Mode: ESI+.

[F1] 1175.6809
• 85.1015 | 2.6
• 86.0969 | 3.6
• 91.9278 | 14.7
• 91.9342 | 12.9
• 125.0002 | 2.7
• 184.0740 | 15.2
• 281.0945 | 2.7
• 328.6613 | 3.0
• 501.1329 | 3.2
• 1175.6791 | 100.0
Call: Small ions: 86.0969 C5H12N+, 85.1015 C6H13+. Formula: undetermined. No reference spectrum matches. Observed at 8.4 min.

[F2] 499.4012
• 57.0708 | 100.0 <C4H9+>
• 58.0741 | 4.9
• 67.0551 | 8.3 <C5H7+>
• 71.0864 | 46.3 <C5H11+>
• 85.1019 | 35.3 <C6H13+>
• 91.9300 | 5.6
• 95.0862 | 4.7 <C7H11+>
• 101.0603 | 21.8 <C5H9O2+>
• 109.1018 | 8.3 <C8H13+>
• 111.0447 | 14.6 <C6H7O2+>
• 127.1121 | 44.4 <C8H15O+>
• 129.0551 | 18.1 <C6H9O3+>
• 147.0655 | 5.7 <C6H11O4+>
• 155.1434 | 8.6 <C10H19O+>
• 297.2429 | 6.2 <C18H33O3+>
• 327.2535 | 45.8 <C19H35O4+ loss of C10H20O2>
• 355.2844 | 75.2 <C21H39O4+ loss of C8H16O2>
• 356.2868 | 13.9
Call: C29H55O6+; most likely C29H54O6 as [M+H]+. No structure assigned. Likely class: Glycerolipids. (p = 0.98). Observed at 10.5 min.

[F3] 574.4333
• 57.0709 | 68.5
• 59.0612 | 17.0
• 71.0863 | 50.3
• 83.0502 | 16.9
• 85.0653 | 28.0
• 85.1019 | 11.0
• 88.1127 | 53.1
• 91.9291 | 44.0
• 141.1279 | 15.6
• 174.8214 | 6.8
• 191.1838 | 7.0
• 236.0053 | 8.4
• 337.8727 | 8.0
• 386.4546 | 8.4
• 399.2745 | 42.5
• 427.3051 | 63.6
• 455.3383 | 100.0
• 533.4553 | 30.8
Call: Small ions: 88.1127 C5H14N+, 85.1019 C6H13+, 71.0863 C5H11+, 59.0612 C2H7N2+, 57.0709 C4H9+. Formula: undetermined. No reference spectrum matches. Observed at 6.8 min.

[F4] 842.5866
• 86.0972 | 17.2 <C5H12N+>
• 125.0004 | 8.2 <C2H6O4P+>
• 184.0738 | 100.0 <C5H15NO4P+>
• 185.0775 | 12.2
• 842.5817 | 8.6
Call: A weak lead: PC 38:4;O2, C46H84NO10P, [M+H]+. (p = 0.67). Observed at 11.2 min.

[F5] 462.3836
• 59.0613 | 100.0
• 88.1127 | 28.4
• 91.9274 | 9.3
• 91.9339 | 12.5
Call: Small ions: 88.1127 C5H14N+, 59.0613 C2H7N2+. Tentative formulas, best first: C31H48N3+ 0.14. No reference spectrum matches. Observed at 6.5 min.

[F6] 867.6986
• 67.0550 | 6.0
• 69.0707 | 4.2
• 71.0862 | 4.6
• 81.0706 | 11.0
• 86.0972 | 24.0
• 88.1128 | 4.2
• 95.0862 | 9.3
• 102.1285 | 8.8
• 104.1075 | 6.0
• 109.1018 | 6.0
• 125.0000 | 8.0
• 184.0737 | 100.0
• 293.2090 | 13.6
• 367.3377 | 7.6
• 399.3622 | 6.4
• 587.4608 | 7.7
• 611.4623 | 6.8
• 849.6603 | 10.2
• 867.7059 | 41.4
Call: Small ions: 109.1018 C8H13+, 104.1075 C5H14NO+, 102.1285 C6H16N+, 95.0862 C7H11+, 86.0972 C5H12N+, 81.0706 C6H9+, 67.0550 C5H7+. Formula: undetermined. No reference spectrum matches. Observed at 15.0 min.

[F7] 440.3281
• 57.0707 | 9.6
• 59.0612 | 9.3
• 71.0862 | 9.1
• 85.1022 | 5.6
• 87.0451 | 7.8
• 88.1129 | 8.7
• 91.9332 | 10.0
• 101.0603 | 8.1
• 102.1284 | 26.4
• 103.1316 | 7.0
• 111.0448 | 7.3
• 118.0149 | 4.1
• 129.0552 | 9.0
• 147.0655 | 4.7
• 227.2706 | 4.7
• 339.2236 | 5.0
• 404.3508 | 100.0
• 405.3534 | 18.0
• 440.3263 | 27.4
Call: Precursor loses HCl to 404.3508. Small ions: 102.1284 C6H16N+, 88.1129 C5H14N+, 87.0451 C4H7O2+, 85.1022 C6H13+, 71.0862 C5H11+, 59.0612 C2H7N2+, 57.0707 C4H9+. Formula: undetermined. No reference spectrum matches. Observed at 5.4 min.

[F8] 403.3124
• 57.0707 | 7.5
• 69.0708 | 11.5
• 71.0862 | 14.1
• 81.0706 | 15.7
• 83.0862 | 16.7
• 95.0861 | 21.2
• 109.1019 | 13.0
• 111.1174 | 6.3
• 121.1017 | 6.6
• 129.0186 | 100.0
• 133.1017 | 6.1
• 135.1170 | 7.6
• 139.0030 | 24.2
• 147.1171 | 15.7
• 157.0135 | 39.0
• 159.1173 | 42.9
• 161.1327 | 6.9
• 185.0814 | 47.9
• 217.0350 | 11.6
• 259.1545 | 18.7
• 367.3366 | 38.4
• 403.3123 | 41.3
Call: Precursor loses HCl to 367.3366. Small ions: 133.1017 C10H13+, 121.1017 C9H13+, 111.1174 C8H15+, 109.1019 C8H13+, 95.0861 C7H11+, 83.0862 C6H11+, 81.0706 C6H9+, 71.0862 C5H11+, 69.0708 C5H9+, 57.0707 C4H9+. Formula: undetermined. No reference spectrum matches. Observed at 12.4 min.

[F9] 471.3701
• 57.0709 | 72.3 <C4H9+>
• 59.0613 | 13.0
• 67.0552 | 4.4 <C5H7+>
• 88.1129 | 16.2
• 91.9293 | 5.9
• 109.1017 | 14.3 <C8H13+>
• 127.1123 | 45.5 <C8H15O+>
• 177.1029 | 6.3
• 193.0981 | 5.5
• 205.0971 | 30.8
• 327.2535 | 100.0 <C19H35O4+ loss of C8H16O2>
• 328.2573 | 8.6
Call: Ion formula probably C27H51O6+. Observed at 8.5 min.

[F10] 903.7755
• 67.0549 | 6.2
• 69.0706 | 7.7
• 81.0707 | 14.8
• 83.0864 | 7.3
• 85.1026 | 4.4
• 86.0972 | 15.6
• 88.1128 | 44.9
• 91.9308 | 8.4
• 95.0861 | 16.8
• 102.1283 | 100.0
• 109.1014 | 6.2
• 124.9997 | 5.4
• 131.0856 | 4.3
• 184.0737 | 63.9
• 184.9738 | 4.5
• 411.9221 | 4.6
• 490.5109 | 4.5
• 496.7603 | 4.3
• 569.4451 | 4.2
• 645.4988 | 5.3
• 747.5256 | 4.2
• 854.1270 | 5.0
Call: Small ions: 102.1283 C6H16N+, 95.0861 C7H11+, 88.1128 C5H14N+, 86.0972 C5H12N+, 83.0864 C6H11+, 81.0707 C6H9+, 69.0706 C5H9+, 67.0549 C5H7+. Formula: undetermined. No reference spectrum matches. Observed at 15.0 min.

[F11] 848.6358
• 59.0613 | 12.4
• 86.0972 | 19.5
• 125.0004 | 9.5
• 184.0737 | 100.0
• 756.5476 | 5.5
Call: Small ions: 86.0972 C5H12N+, 59.0613 C2H7N2+. Formula: undetermined. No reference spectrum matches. Observed at 9.9 min.

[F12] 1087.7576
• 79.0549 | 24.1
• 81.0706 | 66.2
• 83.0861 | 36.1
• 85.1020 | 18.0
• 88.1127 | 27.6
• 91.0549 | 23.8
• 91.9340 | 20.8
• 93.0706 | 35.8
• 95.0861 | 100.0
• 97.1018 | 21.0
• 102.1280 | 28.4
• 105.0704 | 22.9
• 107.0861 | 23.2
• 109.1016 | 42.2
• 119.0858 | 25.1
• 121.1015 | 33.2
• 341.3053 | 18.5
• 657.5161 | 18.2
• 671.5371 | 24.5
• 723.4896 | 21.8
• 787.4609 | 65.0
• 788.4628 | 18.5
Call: Small ions: 109.1016 C8H13+, 107.0861 C8H11+, 105.0704 C8H9+, 102.1280 C6H16N+, 97.1018 C7H13+, 95.0861 C7H11+, 93.0706 C7H9+, 91.0549 C7H7+, 88.1127 C5H14N+, 85.1020 C6H13+, 83.0861 C6H11+, 81.0706 C6H9+, 79.0549 C6H7+. Formula: undetermined. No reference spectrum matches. Observed at 14.6 min.

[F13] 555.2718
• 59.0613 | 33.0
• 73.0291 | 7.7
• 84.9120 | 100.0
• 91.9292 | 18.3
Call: Small ions: 73.0291 C3H5O2+, 59.0613 C2H7N2+. Formula: undetermined. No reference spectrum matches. Observed at 8.7 min.

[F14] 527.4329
• 57.0708 | 90.1 <C4H9+>
• 67.0551 | 9.1 <C5H7+>
• 71.0863 | 100.0 <C5H11+>
• 81.0704 | 9.3 <C6H9+>
• 82.9932 | 5.7
• 85.1019 | 56.5 <C6H13+>
• 91.9294 | 5.6
• 101.0604 | 27.7 <C5H9O2+>
• 111.0447 | 28.9 <C6H7O2+>
• 113.1334 | 6.3 <C8H17+>
• 127.1123 | 9.9 <C8H15O+>
• 129.0549 | 35.1 <C6H9O3+>
• 147.0653 | 13.5 <C6H11O4+>
• 155.1425 | 10.5 <C10H19O+>
• 311.2585 | 36.0 <C19H35O3+>
• 324.6672 | 5.7
• 329.2687 | 8.0 <C19H37O4+ loss of C12H22O2>
• 345.7503 | 6.5
• 355.2844 | 48.6 <C21H39O4+ loss of C10H20O2>
• 383.3153 | 12.3 <C23H43O4+ loss of C8H16O2>
• 391.9211 | 7.1
• 511.4714 | 26.2
Call: Ion formula probably C31H59O6+. Observed at 12.4 min.

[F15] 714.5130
• 56.0230 | 4.3
• 57.0708 | 17.7 <C4H9+>
• 59.0612 | 7.7
• 67.0552 | 8.6 <C5H7+>
• 71.0862 | 6.8 <C5H11+>
• 79.0550 | 5.7 <C6H7+>
• 81.0708 | 17.3 <C6H9+>
• 83.0865 | 4.8 <C6H11+>
• 85.1023 | 5.9 <C6H13+>
• 91.9317 | 27.2
• 93.0707 | 8.1 <C7H9+>
• 95.0861 | 8.7 <C7H11+>
• 109.1015 | 9.2 <C8H13+>
• 123.0376 | 4.6
• 184.0734 | 32.9 <C5H15NO4P+>
• 569.8847 | 5.2
• 573.4892 | 100.0 <C37H65O4+ loss of C2H8NO4P>
• 574.4902 | 28.7
• 588.7489 | 4.9
• 686.7337 | 4.8
Call: Ion formula probably C39H73NO8P+. Likely class: Glycerophospholipids. (p = 0.71). Observed at 12.0 min.

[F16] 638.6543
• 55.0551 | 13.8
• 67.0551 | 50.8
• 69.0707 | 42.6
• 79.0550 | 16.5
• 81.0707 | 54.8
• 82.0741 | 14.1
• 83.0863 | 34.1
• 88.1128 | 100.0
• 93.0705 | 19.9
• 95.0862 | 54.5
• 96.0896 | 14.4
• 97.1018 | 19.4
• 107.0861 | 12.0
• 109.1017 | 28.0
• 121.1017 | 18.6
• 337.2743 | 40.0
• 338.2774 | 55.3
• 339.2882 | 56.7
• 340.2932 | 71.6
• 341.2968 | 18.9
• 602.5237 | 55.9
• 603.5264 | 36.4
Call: Small ions: 121.1017 C9H13+, 109.1017 C8H13+, 107.0861 C8H11+, 97.1018 C7H13+, 95.0862 C7H11+, 93.0705 C7H9+, 88.1128 C5H14N+, 83.0863 C6H11+, 81.0707 C6H9+, 79.0550 C6H7+, 69.0707 C5H9+, 67.0551 C5H7+, 55.0551 C4H7+. Formula: undetermined. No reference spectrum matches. Observed at 13.5 min.

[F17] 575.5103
• 55.0551 | 6.3 <C4H7+>
• 57.0708 | 21.1 <C4H9+>
• 59.0612 | 5.5
• 63.9454 | 4.5
• 67.0550 | 28.2 <C5H7+>
• 69.0707 | 7.0 <C5H9+>
• 71.0862 | 25.0 <C5H11+>
• 81.0705 | 26.1 <C6H9+>
• 83.0863 | 9.2 <C6H11+>
• 85.1020 | 7.5 <C6H13+>
• 91.9298 | 6.9
• 93.0705 | 6.7 <C7H9+>
• 95.0862 | 34.8 <C7H11+>
• 97.1018 | 5.2 <C7H13+>
• 107.0864 | 6.0 <C8H11+>
• 109.1017 | 6.7 <C8H13+>
• 194.9091 | 4.6
• 282.2822 | 4.4
• 575.5037 | 100.0 <precursor>
Call: C37H67O4+; most likely C37H68O5 as [M+H-H2O]+. No structure assigned. Likely class: Glycerolipids. (p = 0.90). Observed at 12.6 min.

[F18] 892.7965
• 67.0551 | 51.2 <C5H7+>
• 69.0707 | 30.5 <C5H9+>
• 71.0864 | 24.0 <C5H11+>
• 79.0549 | 20.0 <C6H7+>
• 81.0706 | 65.8 <C6H9+>
• 83.0863 | 36.5 <C6H11+>
• 85.1020 | 16.3 <C6H13+>
• 88.1127 | 15.3
• 93.0705 | 25.3 <C7H9+>
• 95.0862 | 71.6 <C7H11+>
• 97.1018 | 20.9 <C7H13+>
• 107.0860 | 13.6 <C8H11+>
• 109.1017 | 35.3 <C8H13+>
• 121.1016 | 23.2 <C9H13+>
• 123.1170 | 15.0 <C9H15+>
• 135.1171 | 19.8 <C10H15+>
• 575.5043 | 100.0 <C37H67O4+>
• 576.5079 | 29.4
• 577.5205 | 52.5 <C37H69O4+>
• 601.5203 | 62.2
• 602.5251 | 22.2
• 857.7605 | 15.0 <C55H101O6+ loss of H2O + NH3>
Call: Ion formula probably C55H106NO7+. Observed at 15.1 min.

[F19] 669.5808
• 59.0613 | 100.0 <C2H7N2+>
Call: Ion formula probably C39H77N2O6+. This ion alone may not settle the call. (p = 0.77). Observed at 14.1 min.

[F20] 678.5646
• 57.0708 | 24.3 <C4H9+>
• 59.0612 | 98.7
• 67.0551 | 13.7 <C5H7+>
• 69.0705 | 9.5 <C5H9+>
• 71.0863 | 44.0 <C5H11+>
• 79.0549 | 12.6 <C6H7+>
• 81.0704 | 40.4 <C6H9+>
• 83.0864 | 12.4 <C6H11+>
• 84.0812 | 12.9
• 85.1019 | 13.8 <C6H13+>
• 88.1129 | 49.0
• 93.0704 | 12.1 <C7H9+>
• 95.0861 | 50.9 <C7H11+>
• 100.0759 | 9.7
• 107.0862 | 9.7 <C8H11+>
• 129.1030 | 29.2
• 145.0974 | 100.0
• 155.1434 | 25.4 <C10H19O+>
• 381.3119 | 38.3
• 383.3159 | 70.9 <C23H43O4+>
• 489.3941 | 75.8 <C31H53O4+ loss of C10H23NO2>
• 511.2450 | 10.2
Call: Composition C41H76NO6+; not identified further. Likely class: Glycerolipids. (p = 0.97). Observed at 13.8 min.

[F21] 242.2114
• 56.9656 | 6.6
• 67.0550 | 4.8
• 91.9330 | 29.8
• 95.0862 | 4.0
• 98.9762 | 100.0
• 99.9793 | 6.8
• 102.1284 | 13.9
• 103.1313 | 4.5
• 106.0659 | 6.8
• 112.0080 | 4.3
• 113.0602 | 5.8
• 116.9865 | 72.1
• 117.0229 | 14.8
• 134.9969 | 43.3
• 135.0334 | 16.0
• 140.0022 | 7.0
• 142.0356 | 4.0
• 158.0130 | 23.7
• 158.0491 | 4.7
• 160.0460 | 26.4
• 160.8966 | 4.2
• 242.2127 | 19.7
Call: Ion formula probably C14H28NO2+. Some main peaks are unassigned, so the spectrum may be mixed. Observed at 6.2 min.

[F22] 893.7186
• 67.0551 | 10.2 <C5H7+>
• 69.0708 | 6.9 <C5H9+>
• 71.0865 | 3.9 <C5H11+>
• 79.0552 | 3.7 <C6H7+>
• 81.0706 | 13.8 <C6H9+>
• 83.0861 | 6.3 <C6H11+>
• 88.1127 | 10.6
• 91.9300 | 7.7
• 93.0708 | 3.7 <C7H9+>
• 95.0862 | 11.1 <C7H11+>
• 102.1284 | 7.2
• 109.1018 | 7.4 <C8H13+>
• 184.0743 | 4.1
• 293.2101 | 5.6 <C16H30NaO3+>
• 319.2247 | 27.1 <C18H32NaO3+>
• 320.2290 | 3.5
• 399.3635 | 4.3
• 575.5035 | 3.6
• 611.4679 | 5.2
• 613.4817 | 13.5
• 637.4824 | 13.4 <C39H66NaO5+>
• 893.7223 | 100.0 <precursor>
Call: Ion formula probably C55H98NaO7+. Observed at 14.9 min.

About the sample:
Species: Homo sapiens
Mass spectrometer: Q-Exactive
Preparation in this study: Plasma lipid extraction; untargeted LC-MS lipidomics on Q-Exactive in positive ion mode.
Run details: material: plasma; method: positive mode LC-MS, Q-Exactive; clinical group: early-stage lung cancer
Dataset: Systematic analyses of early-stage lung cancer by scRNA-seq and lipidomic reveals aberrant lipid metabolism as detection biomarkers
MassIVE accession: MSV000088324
